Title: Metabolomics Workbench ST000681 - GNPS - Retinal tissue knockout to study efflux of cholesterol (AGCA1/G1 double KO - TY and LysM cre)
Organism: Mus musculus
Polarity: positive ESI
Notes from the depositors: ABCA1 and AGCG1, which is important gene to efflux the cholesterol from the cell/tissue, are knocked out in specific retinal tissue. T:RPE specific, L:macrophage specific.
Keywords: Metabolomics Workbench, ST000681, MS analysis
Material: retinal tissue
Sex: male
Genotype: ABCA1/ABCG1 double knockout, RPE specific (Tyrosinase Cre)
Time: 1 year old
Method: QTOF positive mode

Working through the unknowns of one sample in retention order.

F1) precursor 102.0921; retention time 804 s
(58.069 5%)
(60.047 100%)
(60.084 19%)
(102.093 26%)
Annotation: Tentative composition C5H12NO+. Much of the strong signal is not assigned to this ion.

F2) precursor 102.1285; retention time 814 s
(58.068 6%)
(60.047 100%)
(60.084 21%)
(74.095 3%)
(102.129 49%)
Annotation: Tentative composition C6H16N+. Much of the strong signal is not assigned to this ion.

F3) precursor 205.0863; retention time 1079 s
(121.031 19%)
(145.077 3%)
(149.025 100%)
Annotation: Mass differences fit C4H8 to 149.025. Ion C12H13O3+, likely [M+H]+ of C12H12O3; structure open. Estimated probability 0.71.
